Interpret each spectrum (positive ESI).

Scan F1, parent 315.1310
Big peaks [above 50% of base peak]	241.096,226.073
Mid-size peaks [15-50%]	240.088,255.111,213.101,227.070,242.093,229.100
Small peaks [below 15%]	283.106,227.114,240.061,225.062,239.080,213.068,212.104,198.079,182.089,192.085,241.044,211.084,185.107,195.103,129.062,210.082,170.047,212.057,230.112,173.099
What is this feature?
C17H19N2O4+; most likely C17H18N2O4 as [M+H]+. No structure assigned. This scan alone may not settle the call. tR 4.2 min.
Peaks: 185.107 C12H13N2+; 211.084 C13H11N2O+; 212.104 C14H14NO+; 213.101 C13H13N2O+; 227.070 C14H11O3+; 239.080 C14H11N2O2+; 241.096 C14H13N2O2+; 255.111 C15H15N2O2+; 283.106 C16H15N2O3+

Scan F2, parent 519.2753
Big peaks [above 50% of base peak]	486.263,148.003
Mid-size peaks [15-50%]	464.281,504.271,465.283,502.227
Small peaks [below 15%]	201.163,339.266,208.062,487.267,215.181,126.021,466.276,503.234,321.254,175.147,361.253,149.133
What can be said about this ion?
Tentative composition C27H44NaO6S+. This ion alone may not settle the call. Some main peaks are unassigned, so the spectrum may be mixed. tR 4.7 min.

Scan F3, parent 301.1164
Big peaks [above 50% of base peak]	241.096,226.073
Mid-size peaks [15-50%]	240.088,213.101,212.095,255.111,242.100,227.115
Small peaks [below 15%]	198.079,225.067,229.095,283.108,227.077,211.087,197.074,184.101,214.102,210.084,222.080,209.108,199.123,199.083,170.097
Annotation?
C16H17N2O4+; most likely C16H16N2O4 as [M+H]+. No structure assigned. tR 3.7 min.
Peaks: 170.097 C12H12N+; 199.123 C13H15N2+; 209.108 C14H13N2+; 211.087 C13H11N2O+; 213.101 C13H13N2O+; 225.067 C13H9N2O2+; 227.115 C14H15N2O+; 229.095 C13H13N2O2+; 241.096 C14H13N2O2+; 255.111 C15H15N2O2+; 283.108 C16H15N2O3+

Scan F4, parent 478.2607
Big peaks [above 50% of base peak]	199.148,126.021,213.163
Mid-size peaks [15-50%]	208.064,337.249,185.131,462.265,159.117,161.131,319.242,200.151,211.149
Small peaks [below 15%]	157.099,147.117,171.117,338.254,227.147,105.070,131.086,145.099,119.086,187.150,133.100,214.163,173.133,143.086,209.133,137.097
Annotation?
[M+H-2H2O]+ of C26H43NO7S; a weak lead is CC(CCC(=O)NCCS(=O)(=O)O)C1CCC2C3C(O)CC4CC(=O)CCC4(C)C3CC(O)C12C or something close to it. tR 3.9 min.
Peaks: 105.070 C8H9+; 119.086 C9H11+; 126.021 C2H8NO3S+; 131.086 C10H11+; 133.100 C10H13+; 143.086 C11H11+; 145.099 C11H13+; 147.117 C11H15+; 157.099 C12H13+; 159.117 C12H15+; 161.131 C12H17+; 171.117 C13H15+; 185.131 C14H17+; 187.150 C11H23S+; 199.148 C15H19+; 208.064 C7H14NO4S+; 213.163 C16H21+; 214.163 C12H24NS+; 227.147 C13H23OS+; 337.249 C24H33O+

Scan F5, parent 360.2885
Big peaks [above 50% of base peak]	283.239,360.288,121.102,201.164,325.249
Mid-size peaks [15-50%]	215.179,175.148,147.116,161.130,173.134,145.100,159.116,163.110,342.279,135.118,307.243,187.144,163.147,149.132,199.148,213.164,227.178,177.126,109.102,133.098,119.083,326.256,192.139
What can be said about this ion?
[M+H-H2O]+ of C23H39NO3; best candidate, uncertain: CC(CC(N)=O)C1CCC2C3C(O)CC4CC(O)CCC4(C)C3CCC12C. Likely class: Steroids and steroid derivatives. tR 4.7 min.
Chance of each structure for C23H39NO3 [M+H-H2O]+: CC(CC(N)=O)C1CCC2C3C(O)CC4CC(O)CCC4(C)C3CCC12C: 0.63; CC(CC(N)=O)C1CCC2C3CCC4CC(O)CCC4(C)C3CC(O)C12C: 0.07; none of these: 0.30
Peaks: 109.102 C8H13+; 119.083 C9H11+; 121.102 C9H13+; 145.100 C11H13+; 147.116 C11H15+; 149.132 C11H17+; 159.116 C12H15+; 163.110 C11H15O+; 163.147 C12H19+; 175.148 C13H19+; 177.126 C12H17O+; 192.139 C12H18NO+; 199.148 C15H19+; 201.164 C15H21+; 213.164 C16H21+; 215.179 C16H23+; 227.178 C17H23+; 283.239 C21H31+; 307.243 C23H31+; 325.249 C23H33O+; 342.279 C23H36NO+; 360.288 C23H38NO2+ precursor

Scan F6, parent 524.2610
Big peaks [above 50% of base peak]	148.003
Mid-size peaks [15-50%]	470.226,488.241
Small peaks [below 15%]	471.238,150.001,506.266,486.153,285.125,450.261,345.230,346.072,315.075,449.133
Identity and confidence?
Tentative composition C25H43NNaO7S+. tR 3.5 min.
Peaks: 450.261 C23H41NNaO4S+

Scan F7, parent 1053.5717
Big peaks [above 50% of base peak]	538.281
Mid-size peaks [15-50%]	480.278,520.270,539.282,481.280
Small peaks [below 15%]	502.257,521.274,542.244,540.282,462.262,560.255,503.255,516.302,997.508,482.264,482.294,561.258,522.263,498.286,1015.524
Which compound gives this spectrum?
The ion is C52H90N2NaO14S2+. Some main peaks are unassigned, so the spectrum may be mixed. tR 4.4 min.

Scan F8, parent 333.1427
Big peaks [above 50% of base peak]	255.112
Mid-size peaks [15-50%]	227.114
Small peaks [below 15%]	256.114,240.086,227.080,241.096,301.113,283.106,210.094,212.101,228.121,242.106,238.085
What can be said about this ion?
C17H21N2O5+; most likely C17H20N2O5 as [M+H]+. No structure assigned. tR 3.6 min.
Peaks: 227.080 C13H11N2O2+; 228.121 C11H18NO4+; 238.085 C15H12NO2+; 240.086 C11H14NO5+; 241.096 C14H13N2O2+; 255.112 C15H15N2O2+; 283.106 C16H15N2O3+

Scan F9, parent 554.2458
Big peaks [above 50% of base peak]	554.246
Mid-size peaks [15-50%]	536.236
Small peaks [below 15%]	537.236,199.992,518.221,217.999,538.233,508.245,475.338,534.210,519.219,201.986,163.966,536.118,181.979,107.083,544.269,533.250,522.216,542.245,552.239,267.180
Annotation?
Tentative composition C29H36N3O8+. This scan alone may not settle the call. tR 4.4 min.
Peaks: 267.180 C12H27O6+; 508.245 C28H34N3O6+; 518.221 C29H32N3O6+; 522.216 C28H32N3O7+; 536.236 C29H34N3O7+

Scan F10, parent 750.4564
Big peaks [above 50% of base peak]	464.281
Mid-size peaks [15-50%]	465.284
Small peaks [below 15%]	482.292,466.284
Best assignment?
Formula candidates: C37H69NO12P+ (score 0.18, explains 100%). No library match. tR 4.6 min.

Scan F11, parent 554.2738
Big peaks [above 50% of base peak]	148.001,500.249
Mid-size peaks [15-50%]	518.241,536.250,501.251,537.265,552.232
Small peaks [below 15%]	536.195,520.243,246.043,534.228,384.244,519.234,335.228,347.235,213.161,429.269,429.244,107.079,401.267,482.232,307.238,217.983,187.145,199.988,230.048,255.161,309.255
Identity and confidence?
The ion is C26H45NNaO8S+. tR 4.0 min.

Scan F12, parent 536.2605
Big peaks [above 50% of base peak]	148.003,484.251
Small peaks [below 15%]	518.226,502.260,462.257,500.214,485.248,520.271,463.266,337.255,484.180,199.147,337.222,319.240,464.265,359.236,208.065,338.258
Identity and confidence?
Tentative composition C26H43NNaO7S+. Likely class: Steroids and steroid derivatives. tR 3.9 min.
Peaks: 199.147 C15H19+; 208.065 C7H14NO4S+; 337.222 C16H33O7+

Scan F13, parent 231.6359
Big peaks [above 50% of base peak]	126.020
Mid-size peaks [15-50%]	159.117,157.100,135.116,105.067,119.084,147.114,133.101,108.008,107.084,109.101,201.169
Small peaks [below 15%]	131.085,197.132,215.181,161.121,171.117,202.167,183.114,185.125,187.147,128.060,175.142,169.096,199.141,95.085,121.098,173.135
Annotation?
No confident formula. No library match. tR 4.5 min.

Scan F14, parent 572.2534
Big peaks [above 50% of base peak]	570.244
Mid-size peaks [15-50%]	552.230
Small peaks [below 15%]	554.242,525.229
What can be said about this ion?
No confident formula. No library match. tR 4.0 min.

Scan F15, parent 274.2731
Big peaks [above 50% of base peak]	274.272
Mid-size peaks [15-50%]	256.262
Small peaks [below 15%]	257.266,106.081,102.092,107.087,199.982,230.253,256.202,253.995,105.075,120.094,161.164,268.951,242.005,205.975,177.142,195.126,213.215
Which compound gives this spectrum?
C16H36NO2+; most likely C16H35NO2 as [M+H]+. No structure assigned. This scan alone may not settle the call. tR 4.7 min.
Chance of each structure: Palmitic acid, CCCCCCCCCCCCCCCC(=O)O as [M+NH4]+: 0.10; Lauryldiethanolamine, CCCCCCCCCCCCN(CCO)CCO as [M+H]+: 0.05; none of these: 0.85
Peaks: 102.092 C5H12NO+; 256.262 C16H34NO+; 274.272 C16H36NO2+ precursor

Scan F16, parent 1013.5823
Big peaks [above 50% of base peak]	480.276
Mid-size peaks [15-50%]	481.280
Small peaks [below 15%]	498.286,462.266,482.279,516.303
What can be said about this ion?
Tentative composition C52H89N2O13S2+. This ion alone may not settle the call. tR 4.4 min.

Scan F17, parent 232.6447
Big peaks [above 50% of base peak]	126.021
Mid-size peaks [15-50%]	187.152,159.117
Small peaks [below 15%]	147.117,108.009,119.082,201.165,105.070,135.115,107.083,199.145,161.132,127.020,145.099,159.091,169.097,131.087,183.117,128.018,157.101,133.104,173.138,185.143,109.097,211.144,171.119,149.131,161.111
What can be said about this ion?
No confident formula. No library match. tR 4.7 min.

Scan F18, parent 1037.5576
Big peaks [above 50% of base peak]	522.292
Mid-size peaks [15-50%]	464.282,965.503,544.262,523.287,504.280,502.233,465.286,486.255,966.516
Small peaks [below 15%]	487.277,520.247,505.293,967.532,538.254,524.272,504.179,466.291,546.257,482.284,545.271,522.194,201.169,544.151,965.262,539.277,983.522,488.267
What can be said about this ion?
Tentative composition C52H90KN2O12S2+. This ion alone may not settle the call. tR 4.8 min.
Peaks: 966.516 C49H85KNO11S2+; 983.522 C52H84KN2O9S2+

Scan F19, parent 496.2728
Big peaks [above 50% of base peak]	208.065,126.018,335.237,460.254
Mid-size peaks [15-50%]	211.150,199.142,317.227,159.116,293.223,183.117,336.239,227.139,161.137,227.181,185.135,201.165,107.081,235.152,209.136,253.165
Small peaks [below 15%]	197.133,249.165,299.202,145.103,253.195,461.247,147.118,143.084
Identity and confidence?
The ion is C26H42NO6S+. Likely class: Steroids and steroid derivatives. tR 4.1 min.
Peaks: 126.018 C5H4NO3+; 143.084 C11H11+; 145.103 C8H17S+; 159.116 C12H15+; 183.117 C14H15+; 185.135 C11H21S+; 201.165 C12H25S+; 211.150 C13H23S+; 227.181 C14H27S+; 253.165 C11H25O6+; 293.223 C22H29+; 460.254 C26H38NO4S+

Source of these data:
Source given for the study: animalia
Acquired on: maXis
Preparation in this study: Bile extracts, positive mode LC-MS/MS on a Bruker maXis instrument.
Method: positive mode LC-MS/MS, maXis
Material: bile
Project: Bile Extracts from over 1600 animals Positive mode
